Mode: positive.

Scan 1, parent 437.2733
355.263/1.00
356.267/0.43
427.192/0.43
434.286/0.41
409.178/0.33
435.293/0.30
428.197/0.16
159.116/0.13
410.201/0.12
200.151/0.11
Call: Tentative composition C25H41O4S+. This scan alone may not settle the call. Some main peaks are unassigned, so the spectrum may be mixed. RT = 4.9 min

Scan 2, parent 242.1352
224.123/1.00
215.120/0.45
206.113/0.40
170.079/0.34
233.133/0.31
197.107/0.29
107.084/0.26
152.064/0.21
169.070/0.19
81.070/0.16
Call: Mass differences fit 2 H2O to 206.113. No formula scored well. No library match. RT = 4.9 min

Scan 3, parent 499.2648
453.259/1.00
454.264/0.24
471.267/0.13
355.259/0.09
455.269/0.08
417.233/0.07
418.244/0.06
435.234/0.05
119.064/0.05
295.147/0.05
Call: Tentative composition C27H40NaO7+. This scan alone may not settle the call. Confidence 0.78. RT = 4.9 min.
Peaks: 355.259 C22H36NaO2+ loss of C5H4O5; 435.234 C22H36NaO7+ loss of C5H4; 453.259 C26H38NaO5+ loss of CH2O2

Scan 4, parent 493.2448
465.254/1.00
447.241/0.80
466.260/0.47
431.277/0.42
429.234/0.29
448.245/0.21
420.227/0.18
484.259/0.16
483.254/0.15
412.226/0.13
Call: Tentative composition C27H33N4O5+. This scan alone may not settle the call. RT = 5.0 min

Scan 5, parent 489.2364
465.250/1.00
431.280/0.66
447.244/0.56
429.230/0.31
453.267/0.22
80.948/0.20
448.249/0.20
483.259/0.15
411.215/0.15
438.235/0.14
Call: No formula scored well. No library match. RT = 5.0 min

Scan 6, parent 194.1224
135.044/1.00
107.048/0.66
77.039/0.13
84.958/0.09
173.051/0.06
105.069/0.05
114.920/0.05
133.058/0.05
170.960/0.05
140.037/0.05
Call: No formula scored well. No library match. RT = 5.1 min

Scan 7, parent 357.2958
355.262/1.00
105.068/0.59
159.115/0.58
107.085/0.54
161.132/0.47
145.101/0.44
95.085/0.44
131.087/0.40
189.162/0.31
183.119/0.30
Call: By mass alone: 145.101 C11H13+, 107.085 C8H11+, 95.085 C7H11+. No formula scored well. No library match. RT = 5.1 min

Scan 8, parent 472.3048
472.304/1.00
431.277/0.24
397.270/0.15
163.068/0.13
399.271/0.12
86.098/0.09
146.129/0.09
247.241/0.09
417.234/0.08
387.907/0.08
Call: Ion formula C26H43NNaO5+; adduct and structure open. This scan alone may not settle the call. RT = 5.1 min

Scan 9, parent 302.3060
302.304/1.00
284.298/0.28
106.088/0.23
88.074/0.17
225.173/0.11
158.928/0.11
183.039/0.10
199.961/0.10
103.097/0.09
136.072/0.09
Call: Tentative composition C18H40NO2+. RT = 5.1 min

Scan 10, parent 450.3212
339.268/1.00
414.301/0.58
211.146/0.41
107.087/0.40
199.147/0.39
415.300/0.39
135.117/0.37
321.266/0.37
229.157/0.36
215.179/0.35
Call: [M+H]+ of C26H43NO5; probably glycodeoxycholic acid, CC(CCC(=O)NCC(=O)O)C1CCC2C3CCC4CC(O)CCC4(C)C3CC(O)C12C or a near isomer. RT = 5.1 min

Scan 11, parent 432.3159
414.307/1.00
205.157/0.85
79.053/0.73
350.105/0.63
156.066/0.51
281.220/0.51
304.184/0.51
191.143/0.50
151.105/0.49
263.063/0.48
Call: By mass alone: 156.066 C7H10NO3+, 79.053 C6H7+. No formula scored well. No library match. RT = 5.1 min

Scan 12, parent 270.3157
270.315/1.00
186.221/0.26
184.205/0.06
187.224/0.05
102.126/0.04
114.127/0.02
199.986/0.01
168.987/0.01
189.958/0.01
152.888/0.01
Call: Ion formula C18H40N+; adduct and structure open. Likely class: Organonitrogen compounds. This scan alone may not settle the call. Confidence 0.96. RT = 5.4 min.
Peaks: 114.127 C7H16N+ loss of C11H24; 184.205 C12H26N+ loss of C6H14; 186.221 C12H28N+ loss of C6H12; 270.315 precursor

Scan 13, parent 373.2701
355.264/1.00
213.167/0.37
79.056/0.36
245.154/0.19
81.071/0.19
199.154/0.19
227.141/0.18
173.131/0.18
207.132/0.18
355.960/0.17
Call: Tentative composition C19H37N2O5+. This scan alone may not settle the call. Some main peaks are unassigned, so the spectrum may be mixed. RT = 5.6 min

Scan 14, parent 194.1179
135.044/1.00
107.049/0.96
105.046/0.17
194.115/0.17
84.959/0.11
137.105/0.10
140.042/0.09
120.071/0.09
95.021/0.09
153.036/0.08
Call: Ion formula C11H16NO2+; adduct and structure open. This scan alone may not settle the call. Confidence 0.98. RT = 5.7 min.
Candidates for C11H16NO2 [M]+, with the chance of each: (4-carboxyphenyl)methyl-trimethylazanium, C[N+](C)(C)Cc1ccc(C(=O)O)cc1 0.24; something else 0.76
Peaks: 107.049 C7H7O+ loss of C4H9NO; 135.044 C8H7O2+ loss of C3H9N

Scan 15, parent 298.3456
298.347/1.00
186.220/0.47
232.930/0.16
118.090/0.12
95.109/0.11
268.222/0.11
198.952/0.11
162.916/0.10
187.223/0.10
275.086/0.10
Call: Ion formula C20H44N+; adduct and structure open. This scan alone may not settle the call. Some main peaks are unassigned, so the spectrum may be mixed. RT = 5.8 min

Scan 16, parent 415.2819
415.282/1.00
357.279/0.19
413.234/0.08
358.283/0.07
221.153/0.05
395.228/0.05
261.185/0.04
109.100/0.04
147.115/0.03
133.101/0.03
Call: [M+Na]+ of C24H40O4; a weak lead is Deoxycholic acid, CC(CCC(=O)O)C1CCC2C3CCC4CC(O)CCC4(C)C3CC(O)C12C or something close to it. Confidence 0.56. RT = 5.9 min.
Candidates for C24H40O4 [M+Na]+, with the chance of each: Deoxycholic acid, CC(CCC(=O)O)C1CCC2C3CCC4CC(O)CCC4(C)C3CC(O)C12C 0.10; ChenoDeoxyCholic acid, CC(CCC(=O)O)C1CCC2C3C(O)CC4CC(O)CCC4(C)C3CCC12C 0.04; Hyodeoxycholic acid, CC(CCC(=O)O)C1CCC2C3CC(O)C4CC(O)CCC4(C)C3CCC12C 0.04; 2beta,3alpha-Dihydroxy-5beta-cholan-24-oic Acid, CC(CCC(=O)O)C1CCC2C3CCC4CC(O)C(O)CC4(C)C3CCC12C 0.04; 3beta,4beta-Dihydroxy-5beta-cholan-24-oic acid, CC(CCC(=O)O)C1CCC2C3CCC4C(O)C(O)CCC4(C)C3CCC12C 0.03; something else 0.75
Peaks: 109.100 C8H13+; 133.101 C10H13+; 221.153 C14H21O2+ loss of C10H19NaO2; 261.185 C17H25O2+ loss of C7H15NaO2; 357.279 C24H37O2+ loss of H3NaO2; 415.282 precursor

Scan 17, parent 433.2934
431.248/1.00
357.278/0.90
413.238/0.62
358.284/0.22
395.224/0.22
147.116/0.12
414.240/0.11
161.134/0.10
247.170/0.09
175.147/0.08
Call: Ion formula C24H42NaO5+; adduct and structure open. This ion alone may not settle the call. Some main peaks are unassigned, so the spectrum may be mixed. RT = 6.0 min

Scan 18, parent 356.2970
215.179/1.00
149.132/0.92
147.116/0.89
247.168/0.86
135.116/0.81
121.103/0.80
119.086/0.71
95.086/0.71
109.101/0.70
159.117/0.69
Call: Tentative composition C24H38NO+. This scan alone may not settle the call. RT = 6.1 min

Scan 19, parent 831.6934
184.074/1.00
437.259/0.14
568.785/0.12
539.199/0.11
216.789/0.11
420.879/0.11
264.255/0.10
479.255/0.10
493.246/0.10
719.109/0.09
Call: Probably SM 42:1;O3, C47H95N2O7P, as [M+H]+. Confidence 0.74. RT = 6.1 min.
Peaks: 184.074 C5H15NO4P+

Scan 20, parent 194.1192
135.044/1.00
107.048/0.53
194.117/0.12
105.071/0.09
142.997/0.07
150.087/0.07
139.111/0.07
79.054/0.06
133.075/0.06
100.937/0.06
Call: No formula scored well. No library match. RT = 6.2 min

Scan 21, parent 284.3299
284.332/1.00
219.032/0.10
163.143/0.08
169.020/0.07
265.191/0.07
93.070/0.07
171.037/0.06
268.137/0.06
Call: Tentative composition C19H42N+. This scan alone may not settle the call. RT = 6.2 min

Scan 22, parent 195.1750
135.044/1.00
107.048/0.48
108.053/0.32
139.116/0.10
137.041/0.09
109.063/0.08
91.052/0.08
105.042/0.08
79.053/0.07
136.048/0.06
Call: C13H23O+; most likely C13H22O as [M+H]+. No structure assigned. Some main peaks are unassigned, so the spectrum may be mixed. RT = 6.2 min

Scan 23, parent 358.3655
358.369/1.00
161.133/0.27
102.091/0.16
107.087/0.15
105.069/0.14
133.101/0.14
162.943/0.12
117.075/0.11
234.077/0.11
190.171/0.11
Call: Tentative composition C22H48NO2+. This scan alone may not settle the call. RT = 6.3 min

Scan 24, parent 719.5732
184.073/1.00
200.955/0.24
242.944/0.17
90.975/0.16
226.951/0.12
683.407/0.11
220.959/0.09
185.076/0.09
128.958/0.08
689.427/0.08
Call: Tentative composition C39H80N2O7P+. This scan alone may not settle the call. Confidence 0.76. RT = 6.4 min.
Peaks: 184.073 C5H15NO4P+

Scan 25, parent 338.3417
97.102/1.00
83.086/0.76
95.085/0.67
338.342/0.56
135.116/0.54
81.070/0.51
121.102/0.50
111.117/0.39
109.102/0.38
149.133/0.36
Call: C22H44NO+; most likely C22H43NO as [M+H]+. No structure assigned. Likely class: Fatty Acyls. Confidence 0.96. RT = 6.5 min.
Peaks: 81.070 C6H9+; 83.086 C6H11+; 95.085 C7H11+; 97.102 C7H13+; 111.117 C8H15+; 121.102 C9H13+; 135.116 C10H15+; 149.133 C11H17+ loss of C11H27NO; 338.342 precursor

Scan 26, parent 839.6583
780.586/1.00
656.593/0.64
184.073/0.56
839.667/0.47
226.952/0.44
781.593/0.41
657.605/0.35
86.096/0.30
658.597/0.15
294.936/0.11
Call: A weak lead: SM 41:1;O3, C46H93N2O7P, [M+Na]+. Confidence 0.58. RT = 6.6 min.
Peaks: 86.096 C5H12N+; 780.586 C43H84NNaO7P+ loss of C3H9N; 839.667 precursor

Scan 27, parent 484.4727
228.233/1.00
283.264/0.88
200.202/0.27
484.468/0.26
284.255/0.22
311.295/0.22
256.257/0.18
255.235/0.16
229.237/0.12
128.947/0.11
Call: Ion formula C30H62NO3+; adduct and structure open. This scan alone may not settle the call. Confidence 0.94. RT = 6.7 min.
Peaks: 200.202 C12H26NO+; 228.233 C14H30NO+; 283.264 C18H35O2+; 311.295 C20H39O2+ loss of C10H23NO; 484.468 precursor

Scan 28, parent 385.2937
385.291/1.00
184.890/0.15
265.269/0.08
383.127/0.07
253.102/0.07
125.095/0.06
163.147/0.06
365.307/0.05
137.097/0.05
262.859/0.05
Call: Reads as siloxane background ion. This scan alone may not settle the call. Confidence 0.89. RT = 6.7 min

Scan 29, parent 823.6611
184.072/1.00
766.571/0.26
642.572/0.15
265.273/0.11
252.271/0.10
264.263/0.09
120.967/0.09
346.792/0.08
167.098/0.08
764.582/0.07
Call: No formula scored well. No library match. RT = 6.7 min

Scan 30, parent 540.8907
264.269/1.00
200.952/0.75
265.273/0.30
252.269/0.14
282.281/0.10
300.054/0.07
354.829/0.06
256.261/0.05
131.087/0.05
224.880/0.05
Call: Reads as inorganic or metal-containing ion. This scan alone may not settle the call. Confidence 0.67. RT = 6.8 min

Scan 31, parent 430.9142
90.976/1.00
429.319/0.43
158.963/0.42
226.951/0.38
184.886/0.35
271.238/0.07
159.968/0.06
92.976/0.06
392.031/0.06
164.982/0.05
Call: Reads as inorganic or metal-containing ion. Confidence 0.80. RT = 6.8 min

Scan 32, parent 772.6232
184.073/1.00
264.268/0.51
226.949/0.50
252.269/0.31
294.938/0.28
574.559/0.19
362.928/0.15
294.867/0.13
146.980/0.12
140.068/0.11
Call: Probably PC O-36:2, C44H86NO7P, as [M+H]+. Confidence 0.74. RT = 6.8 min.
Peaks: 184.073 C5H15NO4P+; 252.269 C17H34N+; 264.268 C18H34N+

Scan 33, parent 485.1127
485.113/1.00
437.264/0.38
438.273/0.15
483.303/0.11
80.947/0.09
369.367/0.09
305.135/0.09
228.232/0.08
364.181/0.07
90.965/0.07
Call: Tentative composition C23H21F3N2NaO3S+. This ion alone may not settle the call. RT = 6.8 min

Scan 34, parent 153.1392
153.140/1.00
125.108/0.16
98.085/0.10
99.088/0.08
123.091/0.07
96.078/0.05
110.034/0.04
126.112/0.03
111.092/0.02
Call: Ion formula C9H17N2+; adduct and structure open. This scan alone may not settle the call. RT = 6.8 min

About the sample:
Mass spectrometer: maXis
Preparation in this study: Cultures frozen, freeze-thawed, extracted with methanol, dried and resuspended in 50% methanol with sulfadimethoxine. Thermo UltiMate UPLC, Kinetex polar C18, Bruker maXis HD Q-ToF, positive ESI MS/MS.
This injection: strain: Bacteroides sp. 4_1_36; time: 72 h anaerobic incubation; run type: medium control; medium: fecal culture medium with bile salts; extract: methanol; method: polar C18 reverse phase, positive ESI, maXis Q-ToF
Title: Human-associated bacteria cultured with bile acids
Tags: bacteria, cultures, bile acids, anaerobes, LC-MS/MS, metabolomics
MassIVE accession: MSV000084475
